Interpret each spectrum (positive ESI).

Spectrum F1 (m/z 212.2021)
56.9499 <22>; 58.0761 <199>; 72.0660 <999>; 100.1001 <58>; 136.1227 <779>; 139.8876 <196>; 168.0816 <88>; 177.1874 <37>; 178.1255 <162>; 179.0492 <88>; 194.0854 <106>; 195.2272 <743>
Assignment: Ion formula probably C13H26NO+. Some main peaks are unassigned, so the spectrum may be mixed. RT 10.4 min.

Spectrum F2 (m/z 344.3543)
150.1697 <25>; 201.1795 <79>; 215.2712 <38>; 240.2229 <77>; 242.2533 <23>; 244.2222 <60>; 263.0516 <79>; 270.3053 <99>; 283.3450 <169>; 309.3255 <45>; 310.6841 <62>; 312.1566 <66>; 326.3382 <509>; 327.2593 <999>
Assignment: Ion formula probably C21H46NO2+. A better scan would help confirm this. Some main peaks are unassigned, so the spectrum may be mixed. RT 10.4 min.

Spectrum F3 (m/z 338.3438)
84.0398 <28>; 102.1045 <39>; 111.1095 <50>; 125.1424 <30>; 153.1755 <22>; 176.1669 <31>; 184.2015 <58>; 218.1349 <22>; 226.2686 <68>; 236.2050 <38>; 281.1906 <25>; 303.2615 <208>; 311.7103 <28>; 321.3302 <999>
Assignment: Ion formula probably C22H44NO+. A better scan would help confirm this. Some main peaks are unassigned, so the spectrum may be mixed. RT 10.4 min.

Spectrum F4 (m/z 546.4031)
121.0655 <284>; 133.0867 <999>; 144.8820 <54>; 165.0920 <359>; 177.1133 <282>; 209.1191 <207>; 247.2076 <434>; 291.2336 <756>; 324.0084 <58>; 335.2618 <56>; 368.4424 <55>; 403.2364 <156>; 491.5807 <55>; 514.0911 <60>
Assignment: [M+NH4]+ of C29H52O8; a weak lead is CCCCCCCCCc1ccc(OCCOCCOCCOCCOCCOCCOCCO)cc1 or something close to it. Confidence 0.51. RT 10.5 min.
Candidates for C29H52O8 [M+NH4]+, with the chance of each: CCCCCCCCCc1ccc(OCCOCCOCCOCCOCCOCCOCCO)cc1, p=21% | CCCCCCC(C)(C)c1ccc(OCCOCCOCCOCCOCCOCCOCCO)cc1, p=17% | other, p=62%
Fragment ions: 403.2364: C20H35O8+ | 291.2336: C19H31O2+ | 247.2076: C17H27O+ | 209.1191: C12H17O3+ | 165.0920: C10H13O2+ | 121.0655: C8H9O+

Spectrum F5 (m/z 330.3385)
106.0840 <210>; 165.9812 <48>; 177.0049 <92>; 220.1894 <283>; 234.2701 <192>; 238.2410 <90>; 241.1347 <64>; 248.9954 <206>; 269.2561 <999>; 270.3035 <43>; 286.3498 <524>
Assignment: Ion formula probably C20H44NO2+. Some main peaks are unassigned, so the spectrum may be mixed. RT 10.6 min.

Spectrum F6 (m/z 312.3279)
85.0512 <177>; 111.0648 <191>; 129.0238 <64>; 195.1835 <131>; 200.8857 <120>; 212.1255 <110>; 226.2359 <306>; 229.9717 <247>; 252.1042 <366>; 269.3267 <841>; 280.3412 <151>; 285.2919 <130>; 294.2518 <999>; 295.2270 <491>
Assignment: Ion formula probably C20H42NO+. A better scan would help confirm this. Some main peaks are unassigned, so the spectrum may be mixed. RT 10.6 min.

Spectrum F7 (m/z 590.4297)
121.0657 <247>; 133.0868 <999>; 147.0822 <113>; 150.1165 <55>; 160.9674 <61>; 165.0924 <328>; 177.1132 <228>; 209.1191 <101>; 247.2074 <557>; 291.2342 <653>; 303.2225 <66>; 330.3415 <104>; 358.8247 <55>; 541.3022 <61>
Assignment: [M+NH4]+ of C31H56O9; a weak lead is CCCCCCCCCc1ccc(OCCOCCOCCOCCOCCOCCOCCOCCO)cc1 or something close to it. Confidence 0.52. RT 10.6 min.
Candidates for C31H56O9 [M+NH4]+, with the chance of each: CCCCCCCCCc1ccc(OCCOCCOCCOCCOCCOCCOCCOCCO)cc1, p=34% | CCC(C)CCC(CC)c1ccc(OCCOCCOCCOCCOCCOCCOCCOCCO)cc1, p=4% | CCCCCCC(C)(C)c1ccc(OCCOCCOCCOCCOCCOCCOCCOCCO)cc1, p=4% | CCCCC(CCCC)c1ccc(OCCOCCOCCOCCOCCOCCOCCOCCO)cc1, p=3% | other, p=55%
Fragment ions: 291.2342: C19H31O2+ | 247.2074: C17H27O+ | 209.1191: C12H17O3+ | 165.0924: C10H13O2+ | 147.0822: C10H11O+ | 121.0657: C8H9O+

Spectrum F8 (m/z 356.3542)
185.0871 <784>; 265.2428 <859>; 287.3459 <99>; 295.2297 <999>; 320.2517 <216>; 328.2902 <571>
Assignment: Ion formula C22H46NO2+; adduct and structure open. Some main peaks are unassigned, so the spectrum may be mixed. RT 10.6 min.

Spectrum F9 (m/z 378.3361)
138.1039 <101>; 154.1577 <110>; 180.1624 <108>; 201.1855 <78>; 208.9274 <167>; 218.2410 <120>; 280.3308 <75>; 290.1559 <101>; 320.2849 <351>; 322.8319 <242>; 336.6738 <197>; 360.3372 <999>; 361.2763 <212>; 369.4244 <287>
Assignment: Ion formula C22H45NNaO2+; adduct and structure open. Another ion of the same compound would help confirm this. Some main peaks are unassigned, so the spectrum may be mixed. RT 10.6 min.

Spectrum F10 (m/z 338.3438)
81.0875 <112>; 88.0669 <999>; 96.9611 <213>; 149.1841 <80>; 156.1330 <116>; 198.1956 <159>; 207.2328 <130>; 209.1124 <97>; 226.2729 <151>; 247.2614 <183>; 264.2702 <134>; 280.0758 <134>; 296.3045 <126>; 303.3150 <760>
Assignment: Ion formula probably C22H44NO+. A better scan would help confirm this. Some main peaks are unassigned, so the spectrum may be mixed. RT 10.7 min.

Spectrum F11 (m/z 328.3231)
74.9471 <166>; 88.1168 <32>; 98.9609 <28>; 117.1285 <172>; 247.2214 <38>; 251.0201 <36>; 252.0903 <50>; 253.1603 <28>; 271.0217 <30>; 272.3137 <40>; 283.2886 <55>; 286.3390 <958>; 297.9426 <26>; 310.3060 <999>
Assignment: Ion formula probably C20H42NO2+. Some main peaks are unassigned, so the spectrum may be mixed. RT 10.8 min.

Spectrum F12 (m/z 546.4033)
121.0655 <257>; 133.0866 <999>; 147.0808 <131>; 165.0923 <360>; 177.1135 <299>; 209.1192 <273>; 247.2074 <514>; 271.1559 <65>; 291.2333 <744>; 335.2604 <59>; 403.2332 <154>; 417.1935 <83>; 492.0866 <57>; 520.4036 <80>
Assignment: [M+NH4]+ of C29H52O8; a weak lead is CCCCCCCCCc1ccc(OCCOCCOCCOCCOCCOCCOCCO)cc1 or something close to it. Confidence 0.51. RT 10.8 min.
Candidates for C29H52O8 [M+NH4]+, with the chance of each: CCCCCCCCCc1ccc(OCCOCCOCCOCCOCCOCCOCCO)cc1, p=21% | CCCCCCC(C)(C)c1ccc(OCCOCCOCCOCCOCCOCCOCCO)cc1, p=17% | other, p=62%
Fragment ions: 291.2333: C19H31O2+ | 271.1559: C14H23O5+ | 247.2074: C17H27O+ | 209.1192: C12H17O3+ | 165.0923: C10H13O2+ | 147.0808: C10H11O+ | 121.0655: C8H9O+

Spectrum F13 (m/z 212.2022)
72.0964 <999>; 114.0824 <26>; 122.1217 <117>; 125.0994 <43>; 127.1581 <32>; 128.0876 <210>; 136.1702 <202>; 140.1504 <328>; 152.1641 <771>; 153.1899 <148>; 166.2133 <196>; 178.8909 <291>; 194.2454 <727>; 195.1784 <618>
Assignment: Ion formula probably C13H26NO+. Some main peaks are unassigned, so the spectrum may be mixed. RT 10.8 min.

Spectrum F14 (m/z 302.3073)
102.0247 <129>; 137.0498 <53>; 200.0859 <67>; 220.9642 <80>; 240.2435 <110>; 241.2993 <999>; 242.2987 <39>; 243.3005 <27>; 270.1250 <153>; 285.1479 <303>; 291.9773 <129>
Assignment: Ion formula probably C18H40NO2+. RT 10.9 min.

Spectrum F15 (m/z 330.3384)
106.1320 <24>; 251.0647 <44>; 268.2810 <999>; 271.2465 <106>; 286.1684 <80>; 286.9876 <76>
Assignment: Ion formula probably C20H44NO2+. Some main peaks are unassigned, so the spectrum may be mixed. RT 10.9 min.

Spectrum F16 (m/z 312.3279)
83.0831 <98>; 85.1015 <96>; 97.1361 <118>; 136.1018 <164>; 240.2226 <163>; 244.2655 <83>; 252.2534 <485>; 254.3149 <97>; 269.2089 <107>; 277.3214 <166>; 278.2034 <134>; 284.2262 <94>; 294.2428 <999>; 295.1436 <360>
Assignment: Ion formula probably C20H42NO+. Some main peaks are unassigned, so the spectrum may be mixed. RT 10.9 min.

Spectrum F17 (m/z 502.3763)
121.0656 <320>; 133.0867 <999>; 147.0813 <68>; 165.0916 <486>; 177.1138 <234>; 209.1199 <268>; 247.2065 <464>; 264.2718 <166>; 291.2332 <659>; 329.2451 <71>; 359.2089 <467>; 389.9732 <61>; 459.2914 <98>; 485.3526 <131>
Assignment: [M+NH4]+ of C27H48O7; a weak lead is CCCCCCCCCc1ccc(OCCOCCOCCOCCOCCOCCO)cc1 or something close to it. Likely class: Benzene and substituted derivatives. Confidence 0.51. RT 10.9 min.
Candidates for C27H48O7 [M+NH4]+, with the chance of each: CCCCCCCCCc1ccc(OCCOCCOCCOCCOCCOCCO)cc1, p=37% | CCCCCCC(C)(C)c1ccc(OCCOCCOCCOCCOCCOCCO)cc1, p=29% | CCC(C)CCC(CC)c1ccc(OCCOCCOCCOCCOCCOCCO)cc1, p=4% | other, p=30%
Fragment ions: 359.2089: C18H31O7+ | 247.2065: C17H27O+ | 165.0916: C10H13O2+ | 147.0813: C10H11O+ | 121.0656: C8H9O+

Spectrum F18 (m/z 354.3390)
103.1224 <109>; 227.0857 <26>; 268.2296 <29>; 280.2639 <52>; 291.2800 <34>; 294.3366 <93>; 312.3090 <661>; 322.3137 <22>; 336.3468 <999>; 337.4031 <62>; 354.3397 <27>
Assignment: Ion formula probably C22H44NO2+. A better scan would help confirm this. Some main peaks are unassigned, so the spectrum may be mixed. RT 11.0 min.

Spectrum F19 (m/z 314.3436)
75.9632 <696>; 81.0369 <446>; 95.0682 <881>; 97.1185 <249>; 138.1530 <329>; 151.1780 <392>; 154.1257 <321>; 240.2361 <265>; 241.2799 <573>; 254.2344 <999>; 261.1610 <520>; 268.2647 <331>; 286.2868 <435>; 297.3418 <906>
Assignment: Ion formula probably C20H44NO+. Some main peaks are unassigned, so the spectrum may be mixed. RT 11.0 min.

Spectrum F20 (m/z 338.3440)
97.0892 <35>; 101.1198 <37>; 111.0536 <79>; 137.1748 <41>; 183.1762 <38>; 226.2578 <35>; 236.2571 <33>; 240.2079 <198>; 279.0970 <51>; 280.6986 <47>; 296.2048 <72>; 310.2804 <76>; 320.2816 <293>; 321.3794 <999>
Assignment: Ion formula probably C22H44NO+. Another ion of the same compound would help confirm this. Some main peaks are unassigned, so the spectrum may be mixed. RT 11.1 min.

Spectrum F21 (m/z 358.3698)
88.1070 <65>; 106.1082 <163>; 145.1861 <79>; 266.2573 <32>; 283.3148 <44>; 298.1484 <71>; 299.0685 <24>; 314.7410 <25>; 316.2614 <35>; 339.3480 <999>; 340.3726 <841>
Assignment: Ion formula C22H48NO2+; adduct and structure open. A better scan would help confirm this. RT 11.2 min.

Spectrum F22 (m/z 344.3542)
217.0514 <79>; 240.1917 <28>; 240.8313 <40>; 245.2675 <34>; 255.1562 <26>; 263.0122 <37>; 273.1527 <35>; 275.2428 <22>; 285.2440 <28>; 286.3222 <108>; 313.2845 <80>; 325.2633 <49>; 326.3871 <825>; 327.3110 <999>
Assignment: Ion formula probably C21H46NO2+. A better scan would help confirm this. RT 11.2 min.

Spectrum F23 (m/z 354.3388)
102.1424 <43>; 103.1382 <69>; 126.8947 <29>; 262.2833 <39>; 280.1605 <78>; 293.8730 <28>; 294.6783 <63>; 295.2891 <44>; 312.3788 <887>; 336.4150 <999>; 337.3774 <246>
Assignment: Ion formula probably C22H44NO2+. A better scan would help confirm this. Some main peaks are unassigned, so the spectrum may be mixed. RT 11.3 min.

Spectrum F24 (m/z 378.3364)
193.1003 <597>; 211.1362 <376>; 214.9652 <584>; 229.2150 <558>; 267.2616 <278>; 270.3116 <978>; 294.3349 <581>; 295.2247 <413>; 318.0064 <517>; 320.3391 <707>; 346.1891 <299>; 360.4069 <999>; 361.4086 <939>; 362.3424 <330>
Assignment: Ion formula C22H45NNaO2+; adduct and structure open. Another ion of the same compound would help confirm this. Some main peaks are unassigned, so the spectrum may be mixed. RT 11.3 min.

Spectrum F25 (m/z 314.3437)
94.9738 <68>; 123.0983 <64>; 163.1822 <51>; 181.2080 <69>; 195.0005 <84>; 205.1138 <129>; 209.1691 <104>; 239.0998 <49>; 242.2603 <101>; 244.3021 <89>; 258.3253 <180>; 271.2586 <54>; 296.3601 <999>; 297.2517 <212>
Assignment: Ion formula probably C20H44NO+. A better scan would help confirm this. Some main peaks are unassigned, so the spectrum may be mixed. RT 11.3 min.

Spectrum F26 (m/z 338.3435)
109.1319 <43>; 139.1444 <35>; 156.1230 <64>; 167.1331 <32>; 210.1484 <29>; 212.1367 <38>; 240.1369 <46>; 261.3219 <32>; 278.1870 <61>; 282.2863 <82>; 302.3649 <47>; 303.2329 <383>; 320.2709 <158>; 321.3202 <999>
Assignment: Ion formula probably C22H44NO+. A better scan would help confirm this. RT 11.4 min.

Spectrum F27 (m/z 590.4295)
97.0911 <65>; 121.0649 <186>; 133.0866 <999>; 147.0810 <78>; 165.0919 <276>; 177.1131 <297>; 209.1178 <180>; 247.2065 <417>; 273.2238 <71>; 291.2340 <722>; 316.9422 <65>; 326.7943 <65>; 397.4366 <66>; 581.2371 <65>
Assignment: [M+NH4]+ of C31H56O9; a weak lead is CCCCCCCCCc1ccc(OCCOCCOCCOCCOCCOCCOCCOCCO)cc1 or something close to it. Confidence 0.52. RT 11.4 min.
Candidates for C31H56O9 [M+NH4]+, with the chance of each: CCCCCCCCCc1ccc(OCCOCCOCCOCCOCCOCCOCCOCCO)cc1, p=34% | CCC(C)CCC(CC)c1ccc(OCCOCCOCCOCCOCCOCCOCCOCCO)cc1, p=4% | CCCCCCC(C)(C)c1ccc(OCCOCCOCCOCCOCCOCCOCCOCCO)cc1, p=4% | CCCCC(CCCC)c1ccc(OCCOCCOCCOCCOCCOCCOCCOCCO)cc1, p=3% | other, p=55%
Fragment ions: 291.2340: C19H31O2+ | 273.2238: C19H29O+ | 247.2065: C17H27O+ | 209.1178: C12H17O3+ | 165.0919: C10H13O2+ | 147.0810: C10H11O+ | 121.0649: C8H9O+

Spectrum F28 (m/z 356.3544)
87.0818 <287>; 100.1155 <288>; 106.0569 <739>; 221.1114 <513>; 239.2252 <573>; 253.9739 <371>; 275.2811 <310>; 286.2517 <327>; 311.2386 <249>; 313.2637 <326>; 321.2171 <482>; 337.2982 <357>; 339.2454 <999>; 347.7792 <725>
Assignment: Ion formula probably C22H46NO2+. RT 11.5 min.

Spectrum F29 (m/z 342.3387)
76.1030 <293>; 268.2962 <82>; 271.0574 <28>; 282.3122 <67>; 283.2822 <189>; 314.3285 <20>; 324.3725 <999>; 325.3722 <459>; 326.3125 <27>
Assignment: Ion formula probably C21H44NO2+. Some main peaks are unassigned, so the spectrum may be mixed. RT 11.5 min.

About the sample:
Source: Homo sapiens
Instrument: LTQ Orbitrap Velos
Treatment: viral protein NSP5 plasmid
Time: 48 h
Strain: HEK293T
Material: cells
Project: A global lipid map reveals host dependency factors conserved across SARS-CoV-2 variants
